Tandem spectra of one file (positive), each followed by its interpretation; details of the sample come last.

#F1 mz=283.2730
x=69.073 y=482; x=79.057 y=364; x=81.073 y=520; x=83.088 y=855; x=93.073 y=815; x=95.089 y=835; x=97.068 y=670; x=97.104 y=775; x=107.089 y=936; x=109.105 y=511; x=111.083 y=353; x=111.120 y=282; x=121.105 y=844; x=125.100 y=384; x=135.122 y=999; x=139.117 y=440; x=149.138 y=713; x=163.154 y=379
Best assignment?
Not annotated. RT = 7.2 min

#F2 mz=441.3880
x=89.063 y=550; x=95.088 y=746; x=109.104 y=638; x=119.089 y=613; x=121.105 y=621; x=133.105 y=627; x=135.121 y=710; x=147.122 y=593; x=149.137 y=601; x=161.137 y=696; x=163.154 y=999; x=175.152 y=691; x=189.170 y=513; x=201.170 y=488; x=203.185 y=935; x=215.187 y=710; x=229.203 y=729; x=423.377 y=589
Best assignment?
Neutral losses: H2O to 423.377. RT = 7.2 min

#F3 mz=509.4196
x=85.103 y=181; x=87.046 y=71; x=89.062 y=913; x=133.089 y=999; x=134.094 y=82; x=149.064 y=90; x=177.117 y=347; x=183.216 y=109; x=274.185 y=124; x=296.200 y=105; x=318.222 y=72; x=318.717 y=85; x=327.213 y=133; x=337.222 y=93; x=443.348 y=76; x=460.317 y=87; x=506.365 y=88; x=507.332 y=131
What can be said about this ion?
Small ions: 87.046 C4H7O2+, 85.103 C6H13+. RT = 7.6 min

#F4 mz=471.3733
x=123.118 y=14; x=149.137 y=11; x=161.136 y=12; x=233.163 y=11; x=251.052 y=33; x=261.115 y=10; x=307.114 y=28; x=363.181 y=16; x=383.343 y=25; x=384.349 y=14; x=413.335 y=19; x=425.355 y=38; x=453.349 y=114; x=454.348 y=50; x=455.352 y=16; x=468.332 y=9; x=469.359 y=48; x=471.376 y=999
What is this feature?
Neutral losses: NH3 to 454.348. Small ions: 123.118 C9H15+. RT = 7.8 min

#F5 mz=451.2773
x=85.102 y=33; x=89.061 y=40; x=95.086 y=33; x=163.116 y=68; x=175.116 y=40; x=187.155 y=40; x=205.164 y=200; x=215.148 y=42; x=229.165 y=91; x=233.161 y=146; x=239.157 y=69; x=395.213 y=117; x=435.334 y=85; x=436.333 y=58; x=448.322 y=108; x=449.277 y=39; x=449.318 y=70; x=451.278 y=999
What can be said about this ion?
Neutral losses: C4H8 to 395.213. Small ions: 95.086 C7H11+, 89.061 C4H9O2+, 85.102 C6H13+. Often a marker: 89.061 (polyethylene glycol unit); isomers are possible. RT = 7.8 min

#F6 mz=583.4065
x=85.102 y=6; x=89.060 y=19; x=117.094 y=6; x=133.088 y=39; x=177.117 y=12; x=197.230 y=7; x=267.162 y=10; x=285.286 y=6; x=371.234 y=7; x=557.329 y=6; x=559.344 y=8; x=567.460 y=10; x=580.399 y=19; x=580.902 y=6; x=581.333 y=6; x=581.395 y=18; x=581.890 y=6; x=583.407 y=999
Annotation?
Small ions: 89.060 C4H9O2+, 85.102 C6H13+. Often a marker: 89.060 (polyethylene glycol unit); isomers are possible. RT = 8.1 min

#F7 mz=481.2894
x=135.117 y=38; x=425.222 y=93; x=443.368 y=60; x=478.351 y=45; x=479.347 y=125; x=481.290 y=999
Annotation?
Best ion formula, uncertain: C32H37N2O2+. This scan alone may not settle the call. RT = 8.2 min

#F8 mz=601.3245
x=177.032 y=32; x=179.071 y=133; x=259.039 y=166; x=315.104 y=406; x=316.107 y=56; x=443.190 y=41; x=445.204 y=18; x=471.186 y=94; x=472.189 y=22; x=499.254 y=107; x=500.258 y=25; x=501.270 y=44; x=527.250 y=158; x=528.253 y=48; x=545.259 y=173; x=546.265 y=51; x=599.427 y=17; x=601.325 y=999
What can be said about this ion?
Neutral losses: C4H8 to 545.259. Candidate ion formulas, none certain: C30H49O12+ (score 0.20, explains 95%). RT = 8.2 min

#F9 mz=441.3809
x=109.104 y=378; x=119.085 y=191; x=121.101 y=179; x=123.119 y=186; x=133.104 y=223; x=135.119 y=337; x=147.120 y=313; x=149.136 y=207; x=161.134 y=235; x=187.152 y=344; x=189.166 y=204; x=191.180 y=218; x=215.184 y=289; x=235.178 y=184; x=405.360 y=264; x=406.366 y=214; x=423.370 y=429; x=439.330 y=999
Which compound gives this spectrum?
Neutral losses: H2O to 423.370, 2 H2O to 405.360. Small ions: 123.119 C9H15+. RT = 8.3 min

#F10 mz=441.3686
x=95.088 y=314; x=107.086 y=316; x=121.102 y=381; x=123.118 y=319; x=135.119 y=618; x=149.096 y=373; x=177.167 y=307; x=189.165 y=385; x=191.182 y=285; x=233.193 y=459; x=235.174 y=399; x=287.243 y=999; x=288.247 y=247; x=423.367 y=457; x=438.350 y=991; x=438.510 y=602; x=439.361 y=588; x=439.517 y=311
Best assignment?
Best ion formula, uncertain: C30H49O2+. This scan alone may not settle the call. RT = 8.9 min

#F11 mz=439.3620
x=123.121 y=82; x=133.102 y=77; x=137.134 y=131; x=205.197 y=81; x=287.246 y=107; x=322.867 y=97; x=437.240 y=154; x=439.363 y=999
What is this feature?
Best ion formula, uncertain: C30H47O2+. This scan alone may not settle the call. RT = 9.1 min

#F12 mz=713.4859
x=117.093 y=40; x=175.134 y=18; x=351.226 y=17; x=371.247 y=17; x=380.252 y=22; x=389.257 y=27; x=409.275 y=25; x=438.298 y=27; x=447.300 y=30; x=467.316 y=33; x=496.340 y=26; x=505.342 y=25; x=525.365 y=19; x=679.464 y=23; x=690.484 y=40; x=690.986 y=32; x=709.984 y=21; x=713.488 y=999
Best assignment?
Not annotated. RT = 9.4 min

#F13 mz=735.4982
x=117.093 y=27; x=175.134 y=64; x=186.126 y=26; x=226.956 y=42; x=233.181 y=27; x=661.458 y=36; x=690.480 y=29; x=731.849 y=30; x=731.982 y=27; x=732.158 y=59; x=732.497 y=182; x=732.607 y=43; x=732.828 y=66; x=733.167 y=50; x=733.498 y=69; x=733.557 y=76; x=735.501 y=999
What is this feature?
Neutral losses: CH3NO to 690.480. Small ions: 117.093 C6H13O2+. RT = 9.5 min

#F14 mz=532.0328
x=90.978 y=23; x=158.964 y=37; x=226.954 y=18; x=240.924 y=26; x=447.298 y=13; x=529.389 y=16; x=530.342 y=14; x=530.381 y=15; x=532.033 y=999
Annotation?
Likely inorganic or metal-containing ion. This scan alone may not settle the call. RT = 9.6 min

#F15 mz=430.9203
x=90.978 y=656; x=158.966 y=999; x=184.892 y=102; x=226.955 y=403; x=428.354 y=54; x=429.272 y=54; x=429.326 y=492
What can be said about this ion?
Likely inorganic or metal-containing ion. RT = 9.7 min

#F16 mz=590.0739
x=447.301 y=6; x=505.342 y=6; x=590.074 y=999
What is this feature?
Likely inorganic or metal-containing ion. This scan alone may not settle the call. RT = 10.2 min

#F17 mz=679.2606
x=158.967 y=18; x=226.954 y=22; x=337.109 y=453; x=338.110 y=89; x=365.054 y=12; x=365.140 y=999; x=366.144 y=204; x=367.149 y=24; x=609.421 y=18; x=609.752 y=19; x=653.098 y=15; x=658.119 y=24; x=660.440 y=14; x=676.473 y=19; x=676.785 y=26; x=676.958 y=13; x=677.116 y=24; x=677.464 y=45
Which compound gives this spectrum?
Candidate ion formulas, none certain: C33H43O15+ (score 0.45, explains 60%). RT = 10.5 min

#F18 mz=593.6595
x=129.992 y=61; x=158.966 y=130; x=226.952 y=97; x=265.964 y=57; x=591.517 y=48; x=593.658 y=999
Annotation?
Likely inorganic or metal-containing ion. RT = 11.6 min

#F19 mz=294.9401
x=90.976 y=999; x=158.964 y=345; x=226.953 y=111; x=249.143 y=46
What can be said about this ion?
Likely inorganic or metal-containing ion. RT = 11.8 min

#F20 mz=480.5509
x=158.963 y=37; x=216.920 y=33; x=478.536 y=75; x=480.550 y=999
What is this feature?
Best ion formula, uncertain: C33H70N+. RT = 12.0 min

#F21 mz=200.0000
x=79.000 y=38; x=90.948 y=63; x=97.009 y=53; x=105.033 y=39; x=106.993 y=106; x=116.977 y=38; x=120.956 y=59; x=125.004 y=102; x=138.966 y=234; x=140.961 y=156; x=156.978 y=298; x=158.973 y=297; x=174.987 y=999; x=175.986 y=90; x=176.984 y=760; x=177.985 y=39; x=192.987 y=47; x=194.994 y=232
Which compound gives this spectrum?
Likely inorganic or metal-containing ion. RT = 12.5 min

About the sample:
Species: Homo sapiens
Instrument: impact
Material: Urine
Method: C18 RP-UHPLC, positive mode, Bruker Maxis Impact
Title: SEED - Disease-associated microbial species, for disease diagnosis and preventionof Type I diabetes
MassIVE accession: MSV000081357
